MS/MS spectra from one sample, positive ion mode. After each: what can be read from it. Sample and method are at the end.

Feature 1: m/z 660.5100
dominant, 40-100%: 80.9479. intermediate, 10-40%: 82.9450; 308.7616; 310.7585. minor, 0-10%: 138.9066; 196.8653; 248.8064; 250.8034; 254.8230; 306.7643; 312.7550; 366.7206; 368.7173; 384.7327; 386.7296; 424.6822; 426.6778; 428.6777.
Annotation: Reads as inorganic or metal-containing ion. Confidence 0.80. RT 0.3 min.

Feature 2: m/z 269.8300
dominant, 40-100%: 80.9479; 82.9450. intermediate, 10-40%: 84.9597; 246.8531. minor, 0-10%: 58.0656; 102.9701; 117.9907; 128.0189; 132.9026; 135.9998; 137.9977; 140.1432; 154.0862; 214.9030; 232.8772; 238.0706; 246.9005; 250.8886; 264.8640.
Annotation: Reads as inorganic or metal-containing ion. Confidence 0.65. RT 0.3 min.

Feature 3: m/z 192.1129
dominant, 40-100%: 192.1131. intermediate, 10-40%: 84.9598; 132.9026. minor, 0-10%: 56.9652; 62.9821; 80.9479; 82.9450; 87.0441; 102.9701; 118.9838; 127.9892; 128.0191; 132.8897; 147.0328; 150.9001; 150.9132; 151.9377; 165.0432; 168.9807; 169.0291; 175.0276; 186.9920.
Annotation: The ion is C10H14N3O+. A better scan would help confirm this. RT 0.4 min.

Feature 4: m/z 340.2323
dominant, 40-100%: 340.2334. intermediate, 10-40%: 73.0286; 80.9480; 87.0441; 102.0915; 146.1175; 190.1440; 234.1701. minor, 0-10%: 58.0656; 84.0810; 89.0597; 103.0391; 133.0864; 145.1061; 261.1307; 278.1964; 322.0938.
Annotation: Best ion formula, uncertain: C15H34NO7+. Confidence 0.70. RT 0.6 min.
Peak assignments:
- 58.0656 C3H8N+
- 73.0286 C3H5O2+
- 84.0810 C5H10N+
- 87.0441 C4H7O2+
- 89.0597 C4H9O2+
- 102.0915 C5H12NO+
- 103.0391 C4H7O3+
- 146.1175 C7H16NO2+
- 190.1440 C9H20NO3+
- 234.1701 C11H24NO4+
- 278.1964 C13H28NO5+
- 340.2334 C15H34NO7+ precursor

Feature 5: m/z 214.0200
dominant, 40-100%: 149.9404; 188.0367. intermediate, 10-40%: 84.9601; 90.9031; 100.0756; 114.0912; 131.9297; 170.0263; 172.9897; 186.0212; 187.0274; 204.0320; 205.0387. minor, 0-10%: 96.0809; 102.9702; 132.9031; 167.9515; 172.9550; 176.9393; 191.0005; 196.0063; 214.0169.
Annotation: Unknown. RT 0.9 min.

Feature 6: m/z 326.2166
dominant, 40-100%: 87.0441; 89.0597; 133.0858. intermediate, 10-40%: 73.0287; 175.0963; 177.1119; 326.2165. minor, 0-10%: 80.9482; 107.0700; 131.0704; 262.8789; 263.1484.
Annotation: Ion C14H32NO7+, likely [M+NH4]+ of C14H28O7; structure open. Confidence 0.89. RT 1.2 min.
Chance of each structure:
- 21-Crown-7, C1COCCOCCOCCOCCOCCOCCO1 as [M+NH4]+ (0.26)
- C=COCCOCCOCCOCCOCCOCCO as [M+NH4]+ (0.12)
- 2-methyl-1,3,6,9,12,15,18-heptaoxacycloicosane, CC1OCCOCCOCCOCCOCCOCCO1 as [M+NH4]+ (0.07)
- NCCOCCOCCOCCOCCOCCOCCO as [M+H]+ (0.03)
- something else (0.52)
Peak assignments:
- 73.0287 C3H5O2+
- 87.0441 C4H7O2+
- 89.0597 C4H9O2+
- 131.0704 C6H11O3+
- 175.0963 C8H15O4+
- 177.1119 C8H17O4+
- 263.1484 C12H23O6+
- 326.2165 C14H32NO7+ precursor

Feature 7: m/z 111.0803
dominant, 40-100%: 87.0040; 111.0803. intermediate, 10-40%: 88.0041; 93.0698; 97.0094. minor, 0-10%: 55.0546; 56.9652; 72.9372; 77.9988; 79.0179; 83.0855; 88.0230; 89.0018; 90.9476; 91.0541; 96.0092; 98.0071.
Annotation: Best ion formula, uncertain: C7H11O+. May be an in-source fragment. Some main peaks are unassigned, so the spectrum may be mixed. RT 1.9 min.

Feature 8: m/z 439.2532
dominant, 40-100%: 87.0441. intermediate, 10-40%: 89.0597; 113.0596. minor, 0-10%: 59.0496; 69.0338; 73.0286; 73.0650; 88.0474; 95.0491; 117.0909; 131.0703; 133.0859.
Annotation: Ion C20H39O10+, likely [M+H]+ of C20H38O10; structure open. Confidence 0.85. RT 2.0 min.
Chance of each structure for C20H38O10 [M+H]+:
- C=C(C)C(=O)OCCOCCOCCOCCOCCOCCOCCOCCO (0.08)
- C=COCCOCCOCCOCCOCCOCCOCCOCCOC(C)=O (0.06)
- CC(=O)OCCOCCOCCOCCOCCOCCOCC1COC(C)(C)O1 (in silico) (0.04)
- something else (0.82)
Peak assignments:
- 59.0496 C3H7O+
- 73.0286 C3H5O2+
- 87.0441 C4H7O2+
- 89.0597 C4H9O2+
- 113.0596 C6H9O2+
- 131.0703 C6H11O3+

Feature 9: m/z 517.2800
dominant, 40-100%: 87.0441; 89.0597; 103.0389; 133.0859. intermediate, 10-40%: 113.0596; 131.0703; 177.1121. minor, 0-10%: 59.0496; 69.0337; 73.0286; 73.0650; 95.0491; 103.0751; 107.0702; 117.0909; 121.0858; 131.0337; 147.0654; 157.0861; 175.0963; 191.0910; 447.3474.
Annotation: Ranked ion formulas (unconfirmed): C29H41O8+, score 0.70. If C29H41O8+: main product ions: 175.0963 C8H15O4+, 147.0654 C6H11O4+, 131.0703 C6H11O3+, 117.0909 C6H13O2+, 113.0596 C6H9O2+, 103.0389 C4H7O3+, 95.0491 C6H7O+, 87.0441 C4H7O2+, 73.0650 C4H9O+, 59.0496 C3H7O+. RT 2.1 min.

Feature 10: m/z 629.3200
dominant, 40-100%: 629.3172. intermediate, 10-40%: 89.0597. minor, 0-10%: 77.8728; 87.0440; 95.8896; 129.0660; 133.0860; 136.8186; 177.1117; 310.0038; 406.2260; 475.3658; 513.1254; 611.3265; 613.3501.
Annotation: Fragments with one fitting formula: 129.0660 C5H9N2O2+, 89.0597 C4H9O2+, 87.0440 C4H7O2+. Often a marker: 89.0597 (polyethylene glycol unit); isomers are possible. RT 2.2 min.

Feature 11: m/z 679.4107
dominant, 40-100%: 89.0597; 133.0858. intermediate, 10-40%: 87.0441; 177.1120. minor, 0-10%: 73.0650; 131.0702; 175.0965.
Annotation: Likely HO-PEG15-OH, OCCOCCOCCOCCOCCOCCOCCOCCOCCOCCOCCOCCOCCOCCOCCO (C30H62O16, [M+H]+). Likely class: Organooxygen compounds. Confidence 0.86. RT 2.3 min.
Chance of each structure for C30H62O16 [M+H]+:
- HO-PEG15-OH, OCCOCCOCCOCCOCCOCCOCCOCCOCCOCCOCCOCCOCCOCCOCCO (0.86)
- something else (0.14)
Peak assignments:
- 87.0441 C4H7O2+
- 89.0597 C4H9O2+
- 131.0702 C6H11O3+
- 177.1120 C8H17O4+

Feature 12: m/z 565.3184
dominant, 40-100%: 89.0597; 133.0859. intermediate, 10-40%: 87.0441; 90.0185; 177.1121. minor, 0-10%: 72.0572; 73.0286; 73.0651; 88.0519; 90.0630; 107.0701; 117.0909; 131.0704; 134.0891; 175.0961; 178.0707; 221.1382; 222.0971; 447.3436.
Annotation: Best ion formula, uncertain: C25H50NaO12+. This ion alone may not settle the call. Confidence 0.58. RT 2.6 min.
Peak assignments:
- 87.0441 C4H7O2+
- 89.0597 C4H9O2+
- 131.0704 C6H11O3+
- 177.1121 C8H17O4+

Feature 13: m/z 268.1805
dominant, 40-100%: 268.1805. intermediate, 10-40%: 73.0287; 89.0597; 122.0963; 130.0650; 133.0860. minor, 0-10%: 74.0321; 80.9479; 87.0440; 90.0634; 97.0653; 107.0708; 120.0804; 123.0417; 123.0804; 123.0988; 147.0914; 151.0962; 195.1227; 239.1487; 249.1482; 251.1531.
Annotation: Fragments with one fitting formula: 147.0914 C9H11N2+, 130.0650 C9H8N+, 122.0963 C8H12N+, 89.0597 C4H9O2+. Often a marker: 130.0650 (indole methylene), 89.0597 (polyethylene glycol unit); isomers are possible. RT 2.8 min.

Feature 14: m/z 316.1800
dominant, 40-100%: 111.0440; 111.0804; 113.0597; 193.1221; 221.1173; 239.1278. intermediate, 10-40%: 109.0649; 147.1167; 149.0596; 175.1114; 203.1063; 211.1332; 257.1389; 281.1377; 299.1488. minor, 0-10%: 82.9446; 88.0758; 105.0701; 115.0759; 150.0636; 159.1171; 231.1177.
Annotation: Fragments with one fitting formula: 147.1167 C11H15+, 115.0759 C6H11O2+, 113.0597 C6H9O2+, 111.0804 C7H11O+, 111.0440 C6H7O2+, 109.0649 C7H9O+, 105.0701 C8H9+. RT 2.8 min.

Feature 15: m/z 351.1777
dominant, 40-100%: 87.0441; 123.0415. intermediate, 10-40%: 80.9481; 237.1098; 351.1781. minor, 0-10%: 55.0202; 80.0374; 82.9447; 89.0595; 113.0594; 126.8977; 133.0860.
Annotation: Best ion formula, uncertain: C17H28NaO6+. This ion alone may not settle the call. Confidence 0.80. RT 3.5 min.
Peak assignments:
- 87.0441 C4H7O2+
- 89.0595 C4H9O2+
- 113.0594 C6H9O2+
- 123.0415 C5H8NaO2+
- 237.1098 C11H18NaO4+
- 351.1781 C17H28NaO6+ precursor

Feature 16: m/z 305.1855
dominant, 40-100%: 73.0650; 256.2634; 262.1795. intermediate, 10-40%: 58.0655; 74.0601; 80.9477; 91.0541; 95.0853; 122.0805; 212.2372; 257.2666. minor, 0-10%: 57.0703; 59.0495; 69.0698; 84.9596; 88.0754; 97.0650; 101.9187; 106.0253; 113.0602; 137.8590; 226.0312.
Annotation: Neutral losses: HNCO to 262.1795. Fragments with one fitting formula: 122.0805 C4H12NO3+, 113.0602 C6H9O2+, 97.0650 C6H9O+, 95.0853 C7H11+, 91.0541 C7H7+, 88.0754 C4H10NO+, 74.0601 C3H8NO+, 73.0650 C4H9O+, 69.0698 C5H9+, 59.0495 C3H7O+, 58.0655 C3H8N+, 57.0703 C4H9+. Often a marker: 91.0541 (benzyl or tropylium); isomers are possible. RT 3.7 min.

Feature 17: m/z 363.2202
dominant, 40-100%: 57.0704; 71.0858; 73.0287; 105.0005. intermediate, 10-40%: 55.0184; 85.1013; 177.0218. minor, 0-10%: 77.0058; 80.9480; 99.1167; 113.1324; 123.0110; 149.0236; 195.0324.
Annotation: Best ion formula, uncertain: C18H35O5S+. Confidence 0.80. RT 4.5 min.
Chance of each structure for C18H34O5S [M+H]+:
- CCCCCCCCCCCCOC(=O)CCS(=O)CCC(=O)O (in silico) (0.17)
- something else (0.83)
Peak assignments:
- 55.0184 C3H3O+
- 57.0704 C4H9+
- 71.0858 C5H11+
- 73.0287 C3H5O2+
- 85.1013 C6H13+
- 105.0005 C3H5O2S+
- 123.0110 C3H7O3S+
- 177.0218 C6H9O4S+

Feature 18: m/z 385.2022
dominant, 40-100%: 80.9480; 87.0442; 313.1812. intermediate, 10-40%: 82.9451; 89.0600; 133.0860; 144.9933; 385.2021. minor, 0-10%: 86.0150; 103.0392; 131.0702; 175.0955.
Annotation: Best ion formula, uncertain: C18H34NaO5S+. A better scan would help confirm this. Confidence 0.69. RT 4.5 min.
Peak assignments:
- 87.0442 C4H7O2+
- 103.0392 C4H7O3+
- 131.0702 C6H11O3+
- 144.9933 C3H6NaO3S+
- 175.0955 C8H15O4+
- 313.1812 C15H30NaO3S+
- 385.2021 C18H34NaO5S+ precursor

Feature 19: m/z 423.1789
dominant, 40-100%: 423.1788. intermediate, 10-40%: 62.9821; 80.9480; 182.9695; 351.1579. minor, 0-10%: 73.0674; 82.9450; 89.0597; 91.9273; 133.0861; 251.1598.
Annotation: Fragments with one fitting formula: 89.0597 C4H9O2+. Often a marker: 89.0597 (polyethylene glycol unit); isomers are possible. RT 4.8 min.

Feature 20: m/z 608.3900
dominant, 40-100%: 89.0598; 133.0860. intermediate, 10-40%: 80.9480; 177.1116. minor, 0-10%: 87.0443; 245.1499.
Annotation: Best ion formula, uncertain: C30H56NO11+. What was isolated is the M+2 isotope of that ion. Confidence 0.54. RT 4.9 min.

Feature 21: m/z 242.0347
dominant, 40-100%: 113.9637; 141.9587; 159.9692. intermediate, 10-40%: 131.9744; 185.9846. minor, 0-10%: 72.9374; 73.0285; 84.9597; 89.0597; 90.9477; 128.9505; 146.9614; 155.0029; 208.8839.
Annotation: Reads as inorganic or metal-containing ion. Confidence 0.80. RT 8.5 min.

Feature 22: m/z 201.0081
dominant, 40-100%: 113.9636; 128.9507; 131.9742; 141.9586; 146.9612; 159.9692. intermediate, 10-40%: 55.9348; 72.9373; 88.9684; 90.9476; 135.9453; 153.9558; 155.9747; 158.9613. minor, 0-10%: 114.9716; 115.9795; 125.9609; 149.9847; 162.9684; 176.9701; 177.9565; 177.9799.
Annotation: Reads as inorganic or metal-containing ion. Confidence 0.80. RT 8.6 min.

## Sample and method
Source given for the study: environmental samples
Instrument: Q Exactive
Preparation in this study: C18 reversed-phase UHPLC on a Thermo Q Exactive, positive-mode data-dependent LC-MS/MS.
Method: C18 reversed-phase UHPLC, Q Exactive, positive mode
Project: EMP 500 Metabolomics
Tags: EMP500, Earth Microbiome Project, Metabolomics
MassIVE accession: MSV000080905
